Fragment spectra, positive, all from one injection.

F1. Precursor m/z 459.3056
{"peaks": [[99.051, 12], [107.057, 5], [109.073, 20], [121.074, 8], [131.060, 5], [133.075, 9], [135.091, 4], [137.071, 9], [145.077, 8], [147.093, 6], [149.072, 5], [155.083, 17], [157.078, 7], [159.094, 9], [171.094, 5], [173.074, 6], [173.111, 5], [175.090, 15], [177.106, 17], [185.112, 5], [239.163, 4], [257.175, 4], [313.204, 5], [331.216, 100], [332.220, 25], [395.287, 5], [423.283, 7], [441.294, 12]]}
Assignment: Precursor loses H2O to 441.294. Low-mass fragments fit 137.071 C7H9N2O+, 133.075 C8H9N2+. No confident formula. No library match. Observed at 242 s.

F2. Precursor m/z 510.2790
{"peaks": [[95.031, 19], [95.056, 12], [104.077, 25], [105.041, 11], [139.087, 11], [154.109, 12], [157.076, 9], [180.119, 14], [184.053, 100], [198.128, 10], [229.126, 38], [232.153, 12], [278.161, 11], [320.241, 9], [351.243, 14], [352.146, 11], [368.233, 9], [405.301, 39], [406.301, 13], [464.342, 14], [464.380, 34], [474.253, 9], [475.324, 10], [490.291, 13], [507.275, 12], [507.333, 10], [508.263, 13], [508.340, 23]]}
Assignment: Low-mass fragments fit 157.076 C10H9N2+, 139.087 C7H11N2O+. No confident formula. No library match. Observed at 235 s.

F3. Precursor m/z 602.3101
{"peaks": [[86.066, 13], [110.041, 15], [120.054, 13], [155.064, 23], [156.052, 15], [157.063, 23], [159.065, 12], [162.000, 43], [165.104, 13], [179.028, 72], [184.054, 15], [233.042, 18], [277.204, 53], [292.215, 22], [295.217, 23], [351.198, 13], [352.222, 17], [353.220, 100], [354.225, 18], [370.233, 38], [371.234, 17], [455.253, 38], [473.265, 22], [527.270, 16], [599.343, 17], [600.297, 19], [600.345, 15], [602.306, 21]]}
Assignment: Precursor loses C5H7NO3 to 473.265. No confident formula. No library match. Observed at 236 s.

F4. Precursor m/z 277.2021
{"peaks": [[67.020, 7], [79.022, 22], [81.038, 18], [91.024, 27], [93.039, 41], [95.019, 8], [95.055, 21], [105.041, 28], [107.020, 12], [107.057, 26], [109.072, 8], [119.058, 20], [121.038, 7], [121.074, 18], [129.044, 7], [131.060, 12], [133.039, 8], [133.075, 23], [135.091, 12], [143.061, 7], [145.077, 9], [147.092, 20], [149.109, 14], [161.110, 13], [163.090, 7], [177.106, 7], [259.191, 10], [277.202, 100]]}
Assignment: Precursor loses H2O to 259.191. Low-mass fragments fit 135.091 C8H11N2+, 131.060 C8H7N2+. No confident formula. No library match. Observed at 247 s.

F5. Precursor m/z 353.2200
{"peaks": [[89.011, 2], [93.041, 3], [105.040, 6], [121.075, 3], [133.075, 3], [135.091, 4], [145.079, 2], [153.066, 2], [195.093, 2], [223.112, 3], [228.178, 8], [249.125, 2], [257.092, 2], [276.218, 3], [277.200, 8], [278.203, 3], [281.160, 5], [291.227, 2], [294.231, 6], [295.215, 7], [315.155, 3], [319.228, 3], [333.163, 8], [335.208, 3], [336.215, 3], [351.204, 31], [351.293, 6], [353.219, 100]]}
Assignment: Best ion formula, uncertain: C20H30N2NaO2+. This scan alone may not settle the call. Observed at 250 s.

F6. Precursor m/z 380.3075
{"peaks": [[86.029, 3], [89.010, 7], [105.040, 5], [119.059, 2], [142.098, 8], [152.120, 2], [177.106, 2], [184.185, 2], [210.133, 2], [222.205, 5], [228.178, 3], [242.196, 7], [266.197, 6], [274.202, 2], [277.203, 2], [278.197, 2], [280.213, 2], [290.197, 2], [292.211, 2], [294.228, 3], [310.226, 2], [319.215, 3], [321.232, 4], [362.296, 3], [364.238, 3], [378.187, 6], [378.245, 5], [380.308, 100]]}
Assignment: Precursor loses H2O to 362.296, C3H9N to 321.232. No confident formula. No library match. Observed at 246 s.

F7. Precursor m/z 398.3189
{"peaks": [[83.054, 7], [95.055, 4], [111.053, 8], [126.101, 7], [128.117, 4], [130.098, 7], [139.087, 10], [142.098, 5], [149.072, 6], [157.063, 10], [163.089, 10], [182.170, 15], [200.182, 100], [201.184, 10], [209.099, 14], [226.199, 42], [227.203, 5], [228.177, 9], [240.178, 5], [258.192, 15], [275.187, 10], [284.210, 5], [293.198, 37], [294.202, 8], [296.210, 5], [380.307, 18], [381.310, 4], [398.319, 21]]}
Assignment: Precursor loses H2O to 380.307. Low-mass fragments fit 139.087 C7H11N2O+. No confident formula. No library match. Observed at 239 s.

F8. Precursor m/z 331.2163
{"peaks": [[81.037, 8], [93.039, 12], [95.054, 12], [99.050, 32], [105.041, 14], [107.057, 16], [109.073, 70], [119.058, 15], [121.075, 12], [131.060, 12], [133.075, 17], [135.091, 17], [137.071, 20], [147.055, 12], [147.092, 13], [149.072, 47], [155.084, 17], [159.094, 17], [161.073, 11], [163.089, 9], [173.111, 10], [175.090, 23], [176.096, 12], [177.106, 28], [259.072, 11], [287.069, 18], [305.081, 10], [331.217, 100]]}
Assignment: Low-mass fragments fit 147.092 C9H11N2+, 135.091 C8H11N2+, 131.060 C8H7N2+. No confident formula. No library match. Observed at 242 s.

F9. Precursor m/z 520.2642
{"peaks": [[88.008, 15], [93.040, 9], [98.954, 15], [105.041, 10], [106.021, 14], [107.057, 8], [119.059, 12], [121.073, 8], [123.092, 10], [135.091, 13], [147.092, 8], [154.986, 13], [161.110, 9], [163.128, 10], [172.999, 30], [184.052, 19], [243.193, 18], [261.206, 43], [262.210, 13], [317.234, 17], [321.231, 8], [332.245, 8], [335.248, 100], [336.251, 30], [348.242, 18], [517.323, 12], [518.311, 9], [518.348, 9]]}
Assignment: Low-mass fragments fit 147.092 C9H11N2+, 135.091 C8H11N2+, 123.092 C7H11N2+. No confident formula. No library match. Observed at 246 s.

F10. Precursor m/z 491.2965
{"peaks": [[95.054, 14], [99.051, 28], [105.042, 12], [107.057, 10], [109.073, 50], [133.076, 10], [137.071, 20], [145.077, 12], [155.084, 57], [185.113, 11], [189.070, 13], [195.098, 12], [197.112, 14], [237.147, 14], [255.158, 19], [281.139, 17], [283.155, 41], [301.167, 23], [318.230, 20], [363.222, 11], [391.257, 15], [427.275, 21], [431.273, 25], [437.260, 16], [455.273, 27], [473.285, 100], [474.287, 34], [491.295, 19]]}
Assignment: Precursor loses H2O to 473.285, 2 H2O to 455.273, C2H4O2 to 431.273. Low-mass fragments fit 137.071 C7H9N2O+, 133.076 C8H9N2+. No confident formula. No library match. Observed at 241 s.

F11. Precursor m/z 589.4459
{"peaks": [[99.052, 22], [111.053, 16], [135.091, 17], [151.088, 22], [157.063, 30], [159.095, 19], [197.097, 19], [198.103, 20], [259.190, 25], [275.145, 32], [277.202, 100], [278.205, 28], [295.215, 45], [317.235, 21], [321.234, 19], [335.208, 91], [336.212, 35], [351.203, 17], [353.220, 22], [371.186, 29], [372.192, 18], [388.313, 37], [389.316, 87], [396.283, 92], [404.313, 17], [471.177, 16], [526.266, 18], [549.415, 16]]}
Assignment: Low-mass fragments fit 135.091 C8H11N2+. No confident formula. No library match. Observed at 249 s.

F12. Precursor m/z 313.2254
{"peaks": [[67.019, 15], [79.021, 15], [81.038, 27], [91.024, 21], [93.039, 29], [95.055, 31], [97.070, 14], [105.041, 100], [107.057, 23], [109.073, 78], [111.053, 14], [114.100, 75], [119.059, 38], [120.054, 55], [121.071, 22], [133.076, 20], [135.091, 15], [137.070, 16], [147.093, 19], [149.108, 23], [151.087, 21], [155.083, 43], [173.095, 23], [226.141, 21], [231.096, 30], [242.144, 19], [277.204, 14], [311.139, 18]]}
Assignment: Precursor loses 2 H2O to 277.204. Low-mass fragments fit 151.087 C8H11N2O+, 135.091 C8H11N2+, 133.076 C8H9N2+. No confident formula. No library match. Observed at 230 s.

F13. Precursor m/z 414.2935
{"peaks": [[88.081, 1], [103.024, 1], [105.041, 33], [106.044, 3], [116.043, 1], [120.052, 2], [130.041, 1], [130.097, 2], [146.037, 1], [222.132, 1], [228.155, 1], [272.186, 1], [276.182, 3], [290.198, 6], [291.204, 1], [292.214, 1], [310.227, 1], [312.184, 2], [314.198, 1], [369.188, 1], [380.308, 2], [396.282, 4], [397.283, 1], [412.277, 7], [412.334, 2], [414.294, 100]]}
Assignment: Precursor loses H2O to 396.282. Low-mass fragments fit 130.097 C5H12N3O+. No confident formula. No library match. Observed at 240 s.

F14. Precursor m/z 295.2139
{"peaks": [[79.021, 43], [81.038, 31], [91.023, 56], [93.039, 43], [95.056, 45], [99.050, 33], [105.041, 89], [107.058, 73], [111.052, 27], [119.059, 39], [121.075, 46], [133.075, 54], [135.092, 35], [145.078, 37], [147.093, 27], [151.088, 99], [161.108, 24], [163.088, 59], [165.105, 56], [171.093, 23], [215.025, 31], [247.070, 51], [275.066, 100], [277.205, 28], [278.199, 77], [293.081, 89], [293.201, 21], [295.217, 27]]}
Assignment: Low-mass fragments fit 135.092 C8H11N2+. No confident formula. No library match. Observed at 238 s.

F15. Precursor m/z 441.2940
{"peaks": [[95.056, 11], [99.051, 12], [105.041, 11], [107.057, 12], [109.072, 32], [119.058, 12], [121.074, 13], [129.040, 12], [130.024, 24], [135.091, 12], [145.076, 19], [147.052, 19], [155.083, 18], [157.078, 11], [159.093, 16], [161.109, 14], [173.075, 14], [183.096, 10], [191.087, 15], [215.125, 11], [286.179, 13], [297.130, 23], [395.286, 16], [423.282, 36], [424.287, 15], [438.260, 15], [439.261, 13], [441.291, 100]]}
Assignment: Precursor loses H2O to 423.282, CH2O2 to 395.286. Low-mass fragments fit 145.076 C9H9N2+, 135.091 C8H11N2+. No confident formula. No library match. Observed at 243 s.

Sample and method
Species: Chlorophyllum rachodes
MS platform: impact HD
Material: mushroom fruiting body tissue
Setting: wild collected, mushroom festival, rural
Extract: methanol
Dataset: Mount Pisgah Mushrooms 2019 Samples
